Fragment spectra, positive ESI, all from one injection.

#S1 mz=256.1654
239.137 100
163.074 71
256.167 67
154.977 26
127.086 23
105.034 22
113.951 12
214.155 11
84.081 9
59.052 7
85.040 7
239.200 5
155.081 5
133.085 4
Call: Best ion formula, uncertain: C12H22N3O3+. This scan alone may not settle the call. Confidence 0.84. It comes off at 0.9 min.
Annotated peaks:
84.081: C5H10N+
85.040: C3H5N2O+
105.034: C7H5O+
127.086: C6H11N2O+
155.081: C7H11N2O2+
163.074: C10H11O2+ loss of C2H11N3O
214.155: C10H20N3O2+ loss of C2H2O
239.137: C12H19N2O3+ loss of NH3
256.167: precursor

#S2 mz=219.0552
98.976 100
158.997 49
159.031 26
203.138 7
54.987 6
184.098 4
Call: Reads as metal adduct ion. Confidence 0.50. It comes off at 0.9 min.

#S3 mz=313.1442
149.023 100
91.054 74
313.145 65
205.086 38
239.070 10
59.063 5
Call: Likely Benzyl butyl phthalate, CCCCOC(=O)c1ccccc1C(=O)OCc1ccccc1 or a close isomer (C19H20O4, [M+H]+). Confidence 0.81. It comes off at 0.9 min.
Ranked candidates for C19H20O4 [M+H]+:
Benzyl butyl phthalate, CCCCOC(=O)c1ccccc1C(=O)OCc1ccccc1 (0.45)
something else (0.55)
Annotated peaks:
91.054: C7H7+
149.023: C8H5O3+
205.086: C12H13O3+
239.070: C15H11O3+ loss of C4H10O
313.145: precursor

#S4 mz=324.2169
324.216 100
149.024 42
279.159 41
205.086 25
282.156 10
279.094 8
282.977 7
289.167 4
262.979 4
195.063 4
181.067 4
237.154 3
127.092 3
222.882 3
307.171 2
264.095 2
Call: Best ion formula, uncertain: C18H30NO4+. This scan alone may not settle the call. Confidence 0.81. It comes off at 1.0 min.
Ranked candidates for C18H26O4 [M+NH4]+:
methyl 5-[4-(5-methoxy-5-oxopentyl)phenyl]pentanoate, COC(=O)CCCCc1ccc(CCCCC(=O)OC)cc1 (0.11)
something else (0.89)
Annotated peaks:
149.024: C8H5O3+
195.063: C10H11O4+
279.159: C16H23O4+ loss of C2H7N
324.216: precursor

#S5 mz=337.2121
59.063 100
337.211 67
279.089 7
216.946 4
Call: Best ion formula, uncertain: C18H34KO3+. This ion alone may not settle the call. Much of the strong signal is not assigned to this ion. It comes off at 1.0 min.

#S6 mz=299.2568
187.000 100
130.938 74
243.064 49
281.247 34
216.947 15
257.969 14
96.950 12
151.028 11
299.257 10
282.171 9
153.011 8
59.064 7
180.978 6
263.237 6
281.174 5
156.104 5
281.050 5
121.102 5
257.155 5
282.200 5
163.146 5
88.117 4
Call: Composition C18H35O3+; not identified further. This scan alone may not settle the call. Much of the strong signal is not assigned to this ion. It comes off at 1.1 min.

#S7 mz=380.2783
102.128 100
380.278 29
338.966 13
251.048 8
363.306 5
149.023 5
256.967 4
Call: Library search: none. Tentative formulas, best first: C22H38NO4+ (38% of fragment height). By mass alone: 102.128 C6H16N+. It comes off at 1.1 min.

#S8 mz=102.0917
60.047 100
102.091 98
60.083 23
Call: Best ion formula, uncertain: C5H12NO+. It comes off at 1.2 min.

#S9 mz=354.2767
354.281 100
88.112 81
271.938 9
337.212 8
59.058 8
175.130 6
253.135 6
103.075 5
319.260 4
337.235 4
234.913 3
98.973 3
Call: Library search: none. Tentative formulas, best first: C24H36NO+ (27% of fragment height). By mass alone: 88.112 C5H14N+. It comes off at 1.2 min.

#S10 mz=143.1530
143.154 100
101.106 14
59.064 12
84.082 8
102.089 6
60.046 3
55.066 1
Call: Ion C8H19N2+, likely [M+H]+ of C8H18N2; structure open. Likely class: Organonitrogen compounds. Confidence 0.87. It comes off at 1.2 min.
Ranked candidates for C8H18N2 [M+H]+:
N,N'-di(propan-2-yl)ethene-1,2-diamine, CC(C)NC=CNC(C)C (0.06)
N,N'-di(propan-2-yl)ethanimidamide, CC(=NC(C)C)NC(C)C (0.06)
something else (0.88)
Annotated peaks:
84.082: C5H10N+ loss of C3H9N
101.106: C5H13N2+ loss of C3H6
143.154: precursor

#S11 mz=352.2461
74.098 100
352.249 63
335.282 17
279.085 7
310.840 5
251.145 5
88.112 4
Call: Composition C20H34NO4+; not identified further. This scan alone may not settle the call. Confidence 0.93. It comes off at 1.3 min.
Annotated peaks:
74.098: C4H12N+
88.112: C5H14N+
352.249: precursor

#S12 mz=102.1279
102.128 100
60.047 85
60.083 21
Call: Best ion formula, uncertain: C6H16N+. It comes off at 1.3 min.

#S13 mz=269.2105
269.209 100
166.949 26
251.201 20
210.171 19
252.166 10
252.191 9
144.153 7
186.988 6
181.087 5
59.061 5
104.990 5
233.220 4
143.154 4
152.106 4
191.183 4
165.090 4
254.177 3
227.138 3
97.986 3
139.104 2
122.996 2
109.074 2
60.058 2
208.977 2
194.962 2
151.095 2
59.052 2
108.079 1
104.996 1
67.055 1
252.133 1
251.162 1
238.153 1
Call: Best ion formula, uncertain: C16H29O3+. This scan alone may not settle the call. It comes off at 1.3 min.

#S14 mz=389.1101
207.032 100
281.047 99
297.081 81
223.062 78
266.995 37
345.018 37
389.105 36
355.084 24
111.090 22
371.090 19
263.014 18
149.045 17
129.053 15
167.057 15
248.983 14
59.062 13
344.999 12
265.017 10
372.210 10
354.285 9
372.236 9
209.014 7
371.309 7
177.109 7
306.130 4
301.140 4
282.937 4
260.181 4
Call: Reads as siloxane background ion. Confidence 0.95. It comes off at 1.3 min.

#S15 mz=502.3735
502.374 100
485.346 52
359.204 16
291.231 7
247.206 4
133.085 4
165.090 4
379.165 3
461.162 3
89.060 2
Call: Ion C27H52NO7+, likely [M+NH4]+ of C27H48O7; structure open. Confidence 0.90. It comes off at 1.5 min.
Ranked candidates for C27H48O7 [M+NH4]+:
CCCCCCC(C)(C)c1ccc(OCCOCCOCCOCCOCCOCCO)cc1 (0.13)
CCCCCCCCCc1ccc(OCCOCCOCCOCCOCCOCCO)cc1 (0.12)
something else (0.75)
Annotated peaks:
165.090: C10H13O2+
247.206: C17H27O+
359.204: C18H31O7+
485.346: C27H49O7+ loss of NH3
502.374: precursor

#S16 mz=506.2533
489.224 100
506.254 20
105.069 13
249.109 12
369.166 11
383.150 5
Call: Best ion formula, uncertain: C30H36NO6+. Confidence 0.57. It comes off at 1.5 min.
Annotated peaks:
105.069: C8H9+
369.166: C22H25O5+
383.150: C22H23O6+
489.224: C30H33O6+ loss of NH3
506.254: precursor

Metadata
Sample metadata: run type: standard; material: lipid standard mixture; method: positive mode QTOF lipidomics
Study: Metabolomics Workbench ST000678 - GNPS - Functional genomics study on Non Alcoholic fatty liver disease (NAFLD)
Tags: Metabolomics Workbench, ST000678, MS analysis
MassIVE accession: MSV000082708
